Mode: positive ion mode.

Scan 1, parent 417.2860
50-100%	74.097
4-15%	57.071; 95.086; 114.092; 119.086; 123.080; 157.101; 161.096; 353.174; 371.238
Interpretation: Fragments with one fitting formula: 114.092 C6H12NO+, 95.086 C7H11+, 74.097 C4H12N+. Candidate ion formulas, none certain: C23H37N4O3+ (score 0.35, explains 62%). Retention time: 411 s.

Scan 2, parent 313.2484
50-100%	74.097 [C4H12N+]
15-50%	57.070 [C4H9+]; 208.132
4-15%	121.101 [C9H13+]; 181.101; 197.132; 207.116; 225.128; 253.121; 267.136
Interpretation: Likely formula C17H32N2O3 ([M+H]+, ion C17H33N2O3+). Retention time: 409 s.

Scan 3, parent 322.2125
50-100%	177.139 [C11H17N2+]; 262.191 [C15H24N3O+ (loss of C2H4O2)]
15-50%	74.097 [C4H12N+]; 109.089; 222.160 [C12H20N3O+]
4-15%	150.127 [C10H16N+]; 194.140; 195.149; 276.196; 322.209
Interpretation: Best ion formula, uncertain: C17H28N3O3+. Retention time: 413 s.

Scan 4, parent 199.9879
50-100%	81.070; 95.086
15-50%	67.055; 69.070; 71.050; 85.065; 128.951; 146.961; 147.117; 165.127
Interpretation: Probably not a sample metabolite as such: iron adduct ion, FeC5H8N2O3+. A better scan would help confirm this. Retention time: 416 s.

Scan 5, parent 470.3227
50-100%	74.097 [C4H12N+]; 114.092 [C6H12NO+]
4-15%	57.070 [C4H9+]; 69.070 [C5H9+]; 96.081 [C6H10N+]; 146.118 [C7H16NO2+]; 216.939; 230.942; 242.175; 255.170
Interpretation: Best ion formula, uncertain: C24H44N3O6+. Retention time: 410 s.

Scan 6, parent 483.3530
50-100%	59.050 [C3H7O+]
15-50%	74.097
4-15%	57.034 [C3H5O+]; 75.100; 117.091 [C6H13O2+]
Interpretation: Likely PPG (8), CC(O)COC(C)COC(C)COC(C)COC(C)COC(C)COC(C)COC(C)CO or a close isomer (C24H50O9, [M+H]+). Likely class: Organooxygen compounds. Retention time: 411 s.
Candidates for C24H50O9 [M+H]+, with the chance of each: 43% PPG (8), CC(O)COC(C)COC(C)COC(C)COC(C)COC(C)COC(C)COC(C)CO; 6% CC(O)COC(C)COC(C)COC(C)COCC(C)OCC(C)OCC(C)OCC(C)O; 51% other

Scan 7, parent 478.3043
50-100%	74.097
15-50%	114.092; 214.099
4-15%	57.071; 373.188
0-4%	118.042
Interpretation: Fragments with one fitting formula: 114.092 C6H12NO+, 74.097 C4H12N+. Candidate ion formulas, none certain: C27H41N3NaO3+ (score 0.10, explains 73%). Retention time: 413 s.

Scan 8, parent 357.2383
50-100%	96.081 [C6H10N+]; 100.076 [C5H10NO+]; 114.092 [C6H12NO+]; 255.170
15-50%	154.086 [C8H12NO2+]; 195.149 [C11H19N2O+]; 218.911; 223.146 [C12H19N2O2+]
4-15%	82.066 [C5H8N+]; 206.117
Interpretation: Likely formula C18H32N2O5 ([M+H]+, ion C18H33N2O5+). Retention time: 412 s.

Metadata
Source given for the study: environmental samples
Instrument: Q Exactive
Material: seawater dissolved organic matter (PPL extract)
Method: LC-MS/MS positive mode, Q Exactive
Setting: CTD cast seawater
Study: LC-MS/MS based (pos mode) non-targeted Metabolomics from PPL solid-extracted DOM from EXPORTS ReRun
Tags: dom, EXPORTS, Marine Metabolomics
MassIVE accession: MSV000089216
